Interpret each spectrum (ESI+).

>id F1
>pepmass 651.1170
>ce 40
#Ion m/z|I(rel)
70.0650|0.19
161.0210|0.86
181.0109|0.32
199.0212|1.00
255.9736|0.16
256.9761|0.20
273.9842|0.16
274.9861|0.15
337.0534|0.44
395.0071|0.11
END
Low-mass fragments fit 70.0650 C4H8N+.

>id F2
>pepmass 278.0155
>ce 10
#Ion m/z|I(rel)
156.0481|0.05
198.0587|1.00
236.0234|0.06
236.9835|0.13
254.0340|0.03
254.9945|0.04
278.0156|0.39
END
Precursor loses SO3 to 198.0587. Likely 3-(methylthio)acetaminophen sulfate, CSc1cc(NC(C)=O)ccc1OS(=O)(=O)O (C9H11NO5S2, [M+H]+). Class: Organic sulfuric acids and derivatives.
Chance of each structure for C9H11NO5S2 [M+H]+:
- 3-(methylthio)acetaminophen sulfate, CSc1cc(NC(C)=O)ccc1OS(=O)(=O)O 75%
- not listed 25%

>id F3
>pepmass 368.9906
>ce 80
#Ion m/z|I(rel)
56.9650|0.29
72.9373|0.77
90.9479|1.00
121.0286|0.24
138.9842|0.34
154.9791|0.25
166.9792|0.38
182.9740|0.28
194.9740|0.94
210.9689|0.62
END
Likely inorganic or metal-containing ion.

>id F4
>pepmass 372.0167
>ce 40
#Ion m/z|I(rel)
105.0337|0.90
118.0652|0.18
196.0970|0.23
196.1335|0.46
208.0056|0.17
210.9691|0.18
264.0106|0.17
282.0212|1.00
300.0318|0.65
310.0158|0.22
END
Likely metal adduct ion.

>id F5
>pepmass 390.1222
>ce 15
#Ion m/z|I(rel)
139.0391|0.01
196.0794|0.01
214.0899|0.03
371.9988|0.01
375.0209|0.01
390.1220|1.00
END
Precursor loses C6H8O6 to 214.0899. Low-mass fragments fit 139.0391 C7H7O3+.

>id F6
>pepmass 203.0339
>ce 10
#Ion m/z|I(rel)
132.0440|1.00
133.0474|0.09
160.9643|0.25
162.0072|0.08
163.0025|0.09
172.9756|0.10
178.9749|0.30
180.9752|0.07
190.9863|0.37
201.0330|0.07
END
Probably not a sample metabolite as such: calcium adduct ion, CaC6H10N3ONa+.

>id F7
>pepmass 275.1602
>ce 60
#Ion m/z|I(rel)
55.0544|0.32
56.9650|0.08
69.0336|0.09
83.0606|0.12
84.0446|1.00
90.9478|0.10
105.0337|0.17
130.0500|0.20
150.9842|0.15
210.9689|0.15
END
C12H23N2O5+; most likely C12H22N2O5 as [M+H]+. No structure assigned. This ion alone may not settle the call.

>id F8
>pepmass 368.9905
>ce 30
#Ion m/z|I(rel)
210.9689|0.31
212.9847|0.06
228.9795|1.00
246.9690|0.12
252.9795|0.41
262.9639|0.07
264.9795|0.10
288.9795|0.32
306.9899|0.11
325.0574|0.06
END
Likely inorganic or metal-containing ion.

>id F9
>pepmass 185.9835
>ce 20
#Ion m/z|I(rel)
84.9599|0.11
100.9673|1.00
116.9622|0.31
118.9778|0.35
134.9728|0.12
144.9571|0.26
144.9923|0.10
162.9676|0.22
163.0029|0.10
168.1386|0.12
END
Likely inorganic or metal-containing ion.

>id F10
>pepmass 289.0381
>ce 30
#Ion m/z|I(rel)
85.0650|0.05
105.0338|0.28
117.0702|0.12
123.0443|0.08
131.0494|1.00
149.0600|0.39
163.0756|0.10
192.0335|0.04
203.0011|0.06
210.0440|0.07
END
C11H13O7S+; most likely C11H12O7S as [M+H]+. No structure assigned.
Chance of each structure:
- O=C1CCC(Cc2ccc(O)c(OS(=O)(=O)O)c2)O1 as [M+H]+ 5%
- O=C1CCC(Cc2ccc(OS(=O)(=O)O)c(O)c2)O1 as [M+H]+ 3%
- 4-hydroxy-5-(4-hydroxy-3-sulfooxyphenyl)pentanoic acid, O=C(O)CCC(O)Cc1ccc(O)c(OS(=O)(=O)O)c1 as [M+H-H2O]+ 3%
- not listed 89%

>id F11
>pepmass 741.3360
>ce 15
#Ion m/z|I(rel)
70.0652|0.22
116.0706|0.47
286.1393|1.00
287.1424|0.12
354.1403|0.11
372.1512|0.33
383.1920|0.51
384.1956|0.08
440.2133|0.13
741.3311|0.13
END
Low-mass fragments fit 116.0706 C5H10NO2+, 70.0652 C4H8N+.

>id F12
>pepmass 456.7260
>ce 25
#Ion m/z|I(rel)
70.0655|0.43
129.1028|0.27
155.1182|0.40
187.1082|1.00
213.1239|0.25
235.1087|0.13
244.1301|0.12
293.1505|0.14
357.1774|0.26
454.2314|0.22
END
Low-mass fragments fit 155.1182 C8H15N2O+, 129.1028 C6H13N2O+, 70.0655 C4H8N+.

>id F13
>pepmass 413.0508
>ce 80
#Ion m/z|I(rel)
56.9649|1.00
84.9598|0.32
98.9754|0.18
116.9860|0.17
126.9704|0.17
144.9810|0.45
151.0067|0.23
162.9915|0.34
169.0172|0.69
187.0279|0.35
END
Probably not a sample metabolite as such: calcium adduct ion, CaC14H17N2O10+.

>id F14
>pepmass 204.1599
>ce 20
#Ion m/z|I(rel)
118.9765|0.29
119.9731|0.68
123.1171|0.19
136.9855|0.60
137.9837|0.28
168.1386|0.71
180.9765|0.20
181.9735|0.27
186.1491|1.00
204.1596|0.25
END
Precursor loses H2O to 186.1491, 2 H2O to 168.1386. Ion formula C10H22NO3+; adduct and structure open. Some main peaks are unassigned, so the spectrum may be mixed.

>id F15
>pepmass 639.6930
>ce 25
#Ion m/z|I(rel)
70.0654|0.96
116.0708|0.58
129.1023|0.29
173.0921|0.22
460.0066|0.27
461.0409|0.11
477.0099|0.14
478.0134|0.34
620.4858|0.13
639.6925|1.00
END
Low-mass fragments fit 129.1023 C6H13N2O+, 116.0708 C5H10NO2+, 70.0654 C4H8N+.

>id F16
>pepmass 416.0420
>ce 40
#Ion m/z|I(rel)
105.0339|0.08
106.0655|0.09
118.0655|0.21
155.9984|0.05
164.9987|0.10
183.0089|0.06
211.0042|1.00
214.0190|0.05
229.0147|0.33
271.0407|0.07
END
Low-mass fragments fit 118.0655 C8H8N+, 106.0655 C7H8N+. Candidate ion formulas, none certain: C16H16Cl2N3O6+, score 0.12.

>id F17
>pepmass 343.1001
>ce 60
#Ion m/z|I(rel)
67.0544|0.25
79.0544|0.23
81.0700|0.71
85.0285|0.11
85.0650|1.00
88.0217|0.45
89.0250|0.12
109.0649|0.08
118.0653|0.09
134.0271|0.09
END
C13H20NaO9+; most likely C13H20O9 as [M+Na]+. No structure assigned. A better scan would help confirm this.

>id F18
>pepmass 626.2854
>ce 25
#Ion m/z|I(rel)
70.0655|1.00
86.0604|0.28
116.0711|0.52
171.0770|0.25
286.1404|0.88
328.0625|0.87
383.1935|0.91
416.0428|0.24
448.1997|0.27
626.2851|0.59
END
Tentative composition C32H44N5O4S2+. A better scan would help confirm this.
Chance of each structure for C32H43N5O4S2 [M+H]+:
- CCCOC1CCNC1C(=O)NCc1ccc2c(-c3cccc(C(N)=S)c3)cn(C3CCN(S(=O)(=O)C(C)C)CC3)c2c1 8%
- CCCOC1CNC(C(=O)NCc2ccc3c(-c4cccc(C(N)=S)c4)cn(C4CCN(S(=O)(=O)C(C)C)CC4)c3c2)C1 6%
- not listed 86%

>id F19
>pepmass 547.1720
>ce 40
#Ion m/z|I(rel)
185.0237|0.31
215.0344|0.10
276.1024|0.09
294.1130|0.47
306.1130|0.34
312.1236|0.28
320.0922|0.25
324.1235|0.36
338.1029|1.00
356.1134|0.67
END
Candidate ion formulas, none certain: C29H27N2O9+, score 0.44.

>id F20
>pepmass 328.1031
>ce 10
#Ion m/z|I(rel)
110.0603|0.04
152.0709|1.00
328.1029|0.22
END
Precursor loses C6H8O6 to 152.0709. [M+H]+ of C14H17NO8; a weak lead is Acetaminophen glucuronide, CC(=O)Nc1ccc(OC2OC(C(=O)O)C(O)C(O)C2O)cc1 or something close to it.
Chance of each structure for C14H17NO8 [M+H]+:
- Acetaminophen glucuronide, CC(=O)Nc1ccc(OC2OC(C(=O)O)C(O)C(O)C2O)cc1 32%
- not listed 68%

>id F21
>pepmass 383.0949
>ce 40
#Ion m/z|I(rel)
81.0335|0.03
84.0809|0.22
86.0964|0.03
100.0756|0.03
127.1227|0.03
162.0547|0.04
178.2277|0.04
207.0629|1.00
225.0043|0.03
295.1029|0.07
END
Precursor loses C6H8O6 to 207.0629. Low-mass fragments fit 84.0809 C5H10N+.

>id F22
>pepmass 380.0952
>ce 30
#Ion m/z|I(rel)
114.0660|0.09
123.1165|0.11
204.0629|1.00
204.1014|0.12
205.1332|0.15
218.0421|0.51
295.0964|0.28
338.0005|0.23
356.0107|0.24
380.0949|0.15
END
Precursor loses C6H10O5 to 218.0421, C6H8O6 to 204.0629. Tentative composition C15H19NNaO9+. The call may need more than this one scan.
Chance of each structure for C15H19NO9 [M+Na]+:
- HMBOA + O-Hex, COc1ccc2c(c1)OC(OC1OC(CO)C(O)C(O)C1O)C(=O)N2 32%
- cyclo-dopa 5-O-glucoside, O=C(O)C1Cc2cc(OC3OC(CO)C(O)C(O)C3O)c(O)cc2N1 3%
- not listed 65%

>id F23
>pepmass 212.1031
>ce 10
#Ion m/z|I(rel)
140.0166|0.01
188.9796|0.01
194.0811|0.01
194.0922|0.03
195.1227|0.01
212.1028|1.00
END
Precursor loses H2O to 194.0922. Tentative composition C9H14N3O3+.

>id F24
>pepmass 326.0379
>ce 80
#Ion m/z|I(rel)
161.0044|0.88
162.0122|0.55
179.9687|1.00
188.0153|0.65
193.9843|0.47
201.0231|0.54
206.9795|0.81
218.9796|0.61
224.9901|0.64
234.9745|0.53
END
Precursor loses C3H9NO2 to 234.9745. Tentative composition C11H12N5O3S2+.
Chance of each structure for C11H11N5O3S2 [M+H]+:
- Urothion, CSc1c(C(O)CO)sc2nc3nc(N)[nH]c(=O)c3nc12 18%
- not listed 82%

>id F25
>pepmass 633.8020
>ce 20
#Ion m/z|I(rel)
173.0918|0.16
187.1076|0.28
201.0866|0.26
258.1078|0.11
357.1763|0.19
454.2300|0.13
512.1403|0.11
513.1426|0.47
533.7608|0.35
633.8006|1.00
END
Unknown.

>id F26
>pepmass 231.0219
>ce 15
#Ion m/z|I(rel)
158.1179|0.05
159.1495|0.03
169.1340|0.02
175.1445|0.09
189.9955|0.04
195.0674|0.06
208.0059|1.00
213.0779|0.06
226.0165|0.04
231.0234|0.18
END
Probably not a sample metabolite as such: iron adduct ion, FeC10H11N2O+. A better scan would help confirm this.

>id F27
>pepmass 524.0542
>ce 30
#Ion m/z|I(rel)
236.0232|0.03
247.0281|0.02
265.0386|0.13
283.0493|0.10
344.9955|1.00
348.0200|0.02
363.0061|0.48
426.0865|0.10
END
Not annotated.

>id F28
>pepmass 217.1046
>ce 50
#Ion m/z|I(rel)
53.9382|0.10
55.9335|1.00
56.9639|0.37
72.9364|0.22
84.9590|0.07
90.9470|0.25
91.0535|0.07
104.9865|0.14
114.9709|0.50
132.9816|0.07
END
Tentative composition C8H18NaO5+. The call may need more than this one scan. Some main peaks are unassigned, so the spectrum may be mixed.

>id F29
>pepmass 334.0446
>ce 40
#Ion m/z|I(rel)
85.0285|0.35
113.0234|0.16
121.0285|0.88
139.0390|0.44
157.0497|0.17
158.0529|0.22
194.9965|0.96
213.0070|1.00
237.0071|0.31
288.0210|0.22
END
Probably not a sample metabolite as such: calcium adduct ion, CaC10H16NO9+.

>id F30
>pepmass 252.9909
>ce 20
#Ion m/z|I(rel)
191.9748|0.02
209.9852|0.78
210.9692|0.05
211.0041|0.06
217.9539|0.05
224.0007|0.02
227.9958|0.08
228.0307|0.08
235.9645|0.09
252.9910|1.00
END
Likely inorganic or metal-containing ion. A better scan would help confirm this.

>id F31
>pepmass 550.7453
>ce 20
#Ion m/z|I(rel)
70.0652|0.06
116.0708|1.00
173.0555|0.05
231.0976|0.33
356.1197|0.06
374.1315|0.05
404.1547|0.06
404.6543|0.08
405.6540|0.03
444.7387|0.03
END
Low-mass fragments fit 116.0708 C5H10NO2+, 70.0652 C4H8N+.

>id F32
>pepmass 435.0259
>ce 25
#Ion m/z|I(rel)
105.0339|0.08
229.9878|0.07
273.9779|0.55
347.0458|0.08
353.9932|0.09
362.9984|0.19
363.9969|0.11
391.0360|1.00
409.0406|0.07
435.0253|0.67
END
Precursor loses CO2 to 391.0360. Candidate ion formulas, none certain: C19H10F3N2O5S+, score 0.41.

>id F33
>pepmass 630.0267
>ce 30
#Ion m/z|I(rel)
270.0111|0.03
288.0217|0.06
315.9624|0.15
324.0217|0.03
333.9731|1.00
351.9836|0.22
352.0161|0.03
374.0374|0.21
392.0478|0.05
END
Candidate ion formulas, none certain: C24H18NNaO16P+, score 0.09.

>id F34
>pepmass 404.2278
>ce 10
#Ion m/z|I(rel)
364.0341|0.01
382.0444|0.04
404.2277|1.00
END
Ion formula C19H34NO8+; adduct and structure open. A better scan would help confirm this.

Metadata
Species named by the depositors: Homo sapiens
Data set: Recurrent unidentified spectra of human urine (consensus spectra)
